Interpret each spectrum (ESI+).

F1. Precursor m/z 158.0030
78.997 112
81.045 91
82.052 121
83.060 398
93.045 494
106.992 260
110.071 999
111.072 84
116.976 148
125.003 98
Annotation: Unknown. Retention time: 22 s.

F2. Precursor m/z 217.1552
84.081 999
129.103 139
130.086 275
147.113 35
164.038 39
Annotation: Tentatively Lys-C4:0, CCCC(=O)NC(CCCCN)C(=O)O or a related isomer (C10H20N2O3, [M+H]+). Confidence 0.53. Retention time: 41 s.
Annotated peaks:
  m/z 84.081 C5H10N+
  m/z 129.103 C6H13N2O+
  m/z 130.086 C6H12NO2+
Candidates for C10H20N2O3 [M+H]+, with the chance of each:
  Lys-C4:0, CCCC(=O)NC(CCCCN)C(=O)O 0.39
  other 0.61

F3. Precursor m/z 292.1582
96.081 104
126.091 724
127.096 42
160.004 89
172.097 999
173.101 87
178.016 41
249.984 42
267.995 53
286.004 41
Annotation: Candidate ion formulas, none certain: C13H26NO4S+, score 0.63. If right, neutral C13H25NO4S, [M+H]+. If C13H26NO4S+: main product ions: 178.016 C5H8NO4S+, 172.097 C8H14NO3+, 126.091 C7H12NO+, 96.081 C6H10N+. Retention time: 44 s.

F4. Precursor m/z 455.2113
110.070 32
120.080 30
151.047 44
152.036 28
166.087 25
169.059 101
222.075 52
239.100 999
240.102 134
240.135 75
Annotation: Ion formula probably C18H32N4NaO8+. Confidence 0.86. Retention time: 58 s.
Annotated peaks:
  m/z 239.100 C9H16N2NaO4+
  m/z 240.135 C11H18N3O3+

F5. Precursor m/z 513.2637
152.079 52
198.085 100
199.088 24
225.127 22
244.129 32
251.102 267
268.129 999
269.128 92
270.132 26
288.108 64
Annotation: C20H38N6NaO8+; most likely C10H19N3O4 as [2M+Na]+. No structure assigned. Another ion of the same compound would help confirm this. Confidence 0.80. Retention time: 76 s.
Annotated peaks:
  m/z 152.079 C5H11N3NaO+
  m/z 198.085 C6H13N3NaO3+
  m/z 268.129 C12H18N3O4+
  m/z 269.128 C16H17N2O2+
  m/z 288.108 C12H18NO7+

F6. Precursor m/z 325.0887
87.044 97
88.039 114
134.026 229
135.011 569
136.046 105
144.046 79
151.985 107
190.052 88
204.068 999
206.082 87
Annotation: C11H21N2O5S2+; most likely C11H20N2O5S2 as [M+H]+. No structure assigned. A better scan would help confirm this. Confidence 0.84. Retention time: 104 s.
Annotated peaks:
  m/z 87.044 C4H7O2+
  m/z 88.039 C3H6NO2+
  m/z 134.026 C4H8NO2S+
  m/z 135.011 C4H7O3S+
  m/z 204.068 C8H14NO3S+
Candidates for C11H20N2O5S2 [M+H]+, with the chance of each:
  CCCCC(=O)NC(CSSCC(N)C(=O)O)C(=O)O (in silico) 0.18
  other 0.82

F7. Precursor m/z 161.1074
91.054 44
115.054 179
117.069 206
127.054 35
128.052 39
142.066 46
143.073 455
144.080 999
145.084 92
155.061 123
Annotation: [M+H]+ of C10H12N2, probably Tryptamine, NCCc1c[nH]c2ccccc12. Confidence 0.83. Retention time: 132 s.
Annotated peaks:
  m/z 91.054 C7H7+
  m/z 115.054 C9H7+
  m/z 117.069 C9H9+
  m/z 143.073 C10H9N+•
  m/z 144.080 C10H10N+
Candidates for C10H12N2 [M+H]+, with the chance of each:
  Tryptamine, NCCc1c[nH]c2ccccc12 0.83
  other 0.17

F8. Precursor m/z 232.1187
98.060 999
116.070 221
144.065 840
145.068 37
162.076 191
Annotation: Tentatively aminoadipic-acid-C4:0, CCCC(=O)NC(CCCC(=O)O)C(=O)O (C10H17NO5, [M+H]+). Confidence 0.63. Retention time: 148 s.
Annotated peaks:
  m/z 98.060 C5H8NO+
  m/z 116.070 C5H10NO2+
  m/z 144.065 C6H10NO3+
  m/z 162.076 C6H12NO4+
Candidates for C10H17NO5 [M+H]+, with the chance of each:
  aminoadipic-acid-C4:0, CCCC(=O)NC(CCCC(=O)O)C(=O)O 0.63
  other 0.37

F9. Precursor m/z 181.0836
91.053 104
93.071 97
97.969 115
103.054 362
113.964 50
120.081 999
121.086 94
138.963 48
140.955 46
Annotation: Unknown. Retention time: 148 s.

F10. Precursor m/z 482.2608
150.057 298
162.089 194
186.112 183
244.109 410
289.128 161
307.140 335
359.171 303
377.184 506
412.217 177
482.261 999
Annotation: Unknown. Retention time: 167 s.

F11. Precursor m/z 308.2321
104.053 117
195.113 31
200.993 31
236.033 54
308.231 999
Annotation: Composition C15H31N3NaO2+; not identified further. Another ion of the same compound would help confirm this. Retention time: 173 s.

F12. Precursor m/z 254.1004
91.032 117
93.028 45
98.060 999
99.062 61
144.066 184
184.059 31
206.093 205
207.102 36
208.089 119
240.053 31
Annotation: Tentatively aminoadipic-acid-C4:0, CCCC(=O)NC(CCCC(=O)O)C(=O)O (C10H17NO5, [M+Na]+). Confidence 0.66. Retention time: 190 s.
Annotated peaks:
  m/z 98.060 C5H8NO+
  m/z 144.066 C6H10NO3+
Candidates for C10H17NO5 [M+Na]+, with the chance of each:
  aminoadipic-acid-C4:0, CCCC(=O)NC(CCCC(=O)O)C(=O)O 0.66
  other 0.34

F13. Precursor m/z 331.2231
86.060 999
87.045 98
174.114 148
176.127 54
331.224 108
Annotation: C16H31N2O5+; most likely C16H30N2O5 as [M+H]+. No structure assigned. Confidence 0.76. Retention time: 211 s.
Annotated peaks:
  m/z 86.060 C4H8NO+
  m/z 331.224 C16H31N2O5+ (precursor)

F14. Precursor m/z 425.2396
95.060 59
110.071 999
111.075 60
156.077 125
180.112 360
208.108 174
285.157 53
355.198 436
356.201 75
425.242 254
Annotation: Ion formula probably C20H33N4O6+. Confidence 0.56. Retention time: 213 s.
Annotated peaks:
  m/z 95.060 C5H7N2+
  m/z 110.071 C5H8N3+
  m/z 156.077 C6H10N3O2+
  m/z 208.108 C10H14N3O2+
  m/z 355.198 C16H27N4O5+
  m/z 425.242 C20H33N4O6+ (precursor)

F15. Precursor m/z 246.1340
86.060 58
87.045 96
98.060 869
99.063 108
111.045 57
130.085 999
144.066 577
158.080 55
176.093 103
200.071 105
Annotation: C11H20NO5+; most likely C11H19NO5 as [M+H]+. No structure assigned. A better scan would help confirm this. Confidence 0.88. Retention time: 214 s.
Annotated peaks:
  m/z 86.060 C4H8NO+
  m/z 98.060 C5H8NO+
  m/z 130.085 C6H12NO2+
  m/z 144.066 C6H10NO3+
  m/z 158.080 C7H12NO3+
Candidates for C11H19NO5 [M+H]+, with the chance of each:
  Glu-C6:0, CCCCCC(=O)NC(CCC(=O)O)C(=O)O 0.30
  2-(3-methylpentanoylamino)pentanedioic acid, CCC(C)CC(=O)NC(CCC(=O)O)C(=O)O 0.03
  other 0.67

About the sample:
Instrument: maXis
Preparation in this study: Fatty acids chemically coupled to amines; crude mixtures analysed by LC-MS/MS on a Bruker maXis Q-ToF in positive mode, Kinetex polar C18 column, water/acetonitrile with 0.1% formic acid gradient.
Material: synthetic N-acyl amide mixture from C4:0 fatty acid
Run type: standard
Method: LC-MS/MS positive mode, maXis Q-ToF
Project: Synthetic mixtures of acyl amides
